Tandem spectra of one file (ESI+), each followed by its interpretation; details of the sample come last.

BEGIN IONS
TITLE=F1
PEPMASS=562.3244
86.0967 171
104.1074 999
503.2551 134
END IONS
Tentatively the lipid LPC 18:0 (C26H54NO7P, [M+K]+). Estimated probability 0.56. It comes off at 4.0 min. CE 27.5.
Peaks:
  m/z 86.0967 C5H12N+
  m/z 104.1074 C5H14NO+
  m/z 503.2551 C23H45KO7P+ (loss of C3H9N)

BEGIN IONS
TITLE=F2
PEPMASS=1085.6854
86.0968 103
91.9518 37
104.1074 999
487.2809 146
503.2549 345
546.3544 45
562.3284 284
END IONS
Tentative composition C52H108KN2O14P2+. This ion alone may not settle the call. Estimated probability 0.73. It comes off at 4.0 min. CE 27.5.
Peaks:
  m/z 86.0968 C5H12N+
  m/z 104.1074 C5H14NO+

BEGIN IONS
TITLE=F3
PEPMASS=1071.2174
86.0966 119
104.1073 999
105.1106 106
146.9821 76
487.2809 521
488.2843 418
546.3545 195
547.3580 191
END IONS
Low-mass fragments fit 104.1073 C5H14NO+, 86.0966 C5H12N+. Often a marker: 104.1073 (choline); isomers are possible. No formula scored well. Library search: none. It comes off at 4.0 min. CE 27.5.

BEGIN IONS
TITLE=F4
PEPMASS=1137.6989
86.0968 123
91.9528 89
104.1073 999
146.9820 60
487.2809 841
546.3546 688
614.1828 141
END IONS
Low-mass fragments fit 104.1073 C5H14NO+, 86.0968 C5H12N+. Often a marker: 104.1073 (choline); isomers are possible. No formula scored well. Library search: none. It comes off at 4.1 min. CE 27.5.

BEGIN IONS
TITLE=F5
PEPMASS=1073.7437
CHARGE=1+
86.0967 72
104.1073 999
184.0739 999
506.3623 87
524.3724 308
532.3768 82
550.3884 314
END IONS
Low-mass fragments fit 104.1073 C5H14NO+, 86.0967 C5H12N+. Often a marker: 104.1073 (choline); isomers are possible. No formula scored well. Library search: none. It comes off at 4.1 min. CE 27.5.

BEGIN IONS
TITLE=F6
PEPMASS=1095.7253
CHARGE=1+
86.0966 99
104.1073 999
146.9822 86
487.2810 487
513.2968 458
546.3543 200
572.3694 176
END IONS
Low-mass fragments fit 104.1073 C5H14NO+, 86.0966 C5H12N+. Often a marker: 104.1073 (choline); isomers are possible. No formula scored well. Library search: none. It comes off at 4.1 min. CE 27.5.

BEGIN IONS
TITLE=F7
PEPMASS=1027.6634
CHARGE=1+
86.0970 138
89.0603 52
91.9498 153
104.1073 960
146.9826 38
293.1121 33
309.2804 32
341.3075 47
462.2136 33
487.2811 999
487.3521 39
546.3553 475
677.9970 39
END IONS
Low-mass fragments fit 104.1073 C5H14NO+, 89.0603 C4H9O2+, 86.0970 C5H12N+. Often a marker: 104.1073 (choline); isomers are possible. No formula scored well. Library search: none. It comes off at 4.1 min. CE 27.5.

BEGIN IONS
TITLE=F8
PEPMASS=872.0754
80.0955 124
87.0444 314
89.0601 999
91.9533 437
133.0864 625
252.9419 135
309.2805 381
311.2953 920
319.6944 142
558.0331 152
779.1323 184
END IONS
Low-mass fragments fit 89.0601 C4H9O2+, 87.0444 C4H7O2+. Often a marker: 89.0601 (polyethylene glycol unit); isomers are possible. No formula scored well. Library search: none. It comes off at 4.1 min. CE 27.5.

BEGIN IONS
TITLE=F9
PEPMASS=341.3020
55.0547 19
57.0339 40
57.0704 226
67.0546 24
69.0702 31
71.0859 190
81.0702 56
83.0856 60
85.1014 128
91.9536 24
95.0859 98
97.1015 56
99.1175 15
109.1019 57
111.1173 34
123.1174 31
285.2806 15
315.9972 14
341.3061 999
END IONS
Likely the lipid MG 18:0 (C21H42O4, [M+H-H2O]+). Estimated probability 0.73. It comes off at 4.2 min. CE 27.5.
Peaks:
  m/z 55.0547 C4H7+
  m/z 57.0339 C3H5O+
  m/z 57.0704 C4H9+
  m/z 67.0546 C5H7+
  m/z 69.0702 C5H9+
  m/z 71.0859 C5H11+
  m/z 81.0702 C6H9+
  m/z 83.0856 C6H11+
  m/z 85.1014 C6H13+
  m/z 95.0859 C7H11+
  m/z 97.1015 C7H13+
  m/z 99.1175 C7H15+
  m/z 109.1019 C8H13+
  m/z 111.1173 C8H15+
  m/z 123.1174 C9H15+
  m/z 285.2806 C18H37O2+ (loss of C3H4O)
  m/z 341.3061 C21H41O3+ precursor

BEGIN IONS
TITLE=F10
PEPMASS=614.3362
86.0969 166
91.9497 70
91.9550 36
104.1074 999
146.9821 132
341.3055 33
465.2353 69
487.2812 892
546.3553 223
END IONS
Low-mass fragments fit 104.1074 C5H14NO+, 86.0969 C5H12N+. Often a marker: 104.1074 (choline), 86.0969 (leucine or isoleucine immonium); isomers are possible. No formula scored well. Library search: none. It comes off at 4.2 min. CE 27.5.

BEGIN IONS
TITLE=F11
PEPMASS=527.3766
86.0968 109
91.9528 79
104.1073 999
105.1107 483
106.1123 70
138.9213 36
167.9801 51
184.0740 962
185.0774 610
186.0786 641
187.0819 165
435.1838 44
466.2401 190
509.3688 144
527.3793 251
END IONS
Mass differences fit H2O to 509.3688. Low-mass fragments fit 104.1073 C5H14NO+, 86.0968 C5H12N+. Often a marker: 104.1073 (choline); isomers are possible. No formula scored well. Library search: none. It comes off at 4.2 min. CE 27.5.

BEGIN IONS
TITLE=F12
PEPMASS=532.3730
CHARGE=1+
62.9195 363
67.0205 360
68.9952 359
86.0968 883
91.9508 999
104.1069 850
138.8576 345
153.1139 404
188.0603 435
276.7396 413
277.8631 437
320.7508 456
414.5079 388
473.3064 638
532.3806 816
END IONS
The ion is C26H56NNaO6P+. This scan alone may not settle the call. It comes off at 4.2 min. CE 27.5.

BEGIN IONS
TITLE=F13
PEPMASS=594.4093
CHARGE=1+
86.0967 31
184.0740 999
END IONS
Likely the lipid PC 22:0 (C30H60NO8P, [M+H]+). Estimated probability 0.72. It comes off at 4.3 min. CE 27.5.
Peaks:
  m/z 184.0740 C5H15NO4P+

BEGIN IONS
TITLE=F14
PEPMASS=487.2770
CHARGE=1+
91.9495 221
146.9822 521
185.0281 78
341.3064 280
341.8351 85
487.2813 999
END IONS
C23H45NaO7P+; most likely C23H45O7P as [M+Na]+. No structure assigned. Likely class: Glycerophospholipids. This scan alone may not settle the call. Estimated probability 0.84. It comes off at 4.3 min. CE 27.5.
Peaks:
  m/z 146.9822 C2H5NaO4P+
  m/z 341.3064 C21H41O3+
  m/z 487.2813 C23H45NaO7P+ precursor
Chance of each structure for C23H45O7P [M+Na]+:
  0.15 CCCCCCCCCCCCCCCCCC(=O)OCC(O)COP1(=O)OCCO1 (in silico)
  0.85 not listed

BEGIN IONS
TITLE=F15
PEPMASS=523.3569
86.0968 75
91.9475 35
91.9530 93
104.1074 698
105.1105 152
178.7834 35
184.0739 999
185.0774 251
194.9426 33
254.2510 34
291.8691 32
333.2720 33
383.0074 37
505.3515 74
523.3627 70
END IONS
The ion is C26H53NO7P+. Likely class: Glycerophospholipids. The selected precursor is its M+1 isotope peak. Estimated probability 0.98. It comes off at 4.3 min. CE 27.5.

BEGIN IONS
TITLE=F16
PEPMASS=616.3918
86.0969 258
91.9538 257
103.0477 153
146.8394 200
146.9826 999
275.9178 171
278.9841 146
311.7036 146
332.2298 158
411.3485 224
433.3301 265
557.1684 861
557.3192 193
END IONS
Likely the lipid PC 22:0 (C30H60NO8P, [M+Na]+). Estimated probability 0.82. The spectrum may be mixed. It comes off at 4.3 min. CE 27.5.
Peaks:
  m/z 86.0969 C5H12N+
  m/z 146.9826 C2H5NaO4P+
  m/z 557.3192 C27H51NaO8P+ (loss of C3H9N)

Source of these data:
Sample origin: Mus musculus
Acquired on: Thermo Q Exactive Orbitrap
Study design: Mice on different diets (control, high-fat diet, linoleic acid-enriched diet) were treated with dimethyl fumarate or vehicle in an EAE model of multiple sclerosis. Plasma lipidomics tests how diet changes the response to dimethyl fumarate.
Sample metadata: treatment: vehicle; material: blood plasma; medium: linoleic acid-enriched diet; diet: LA; sample source: Plasma
Data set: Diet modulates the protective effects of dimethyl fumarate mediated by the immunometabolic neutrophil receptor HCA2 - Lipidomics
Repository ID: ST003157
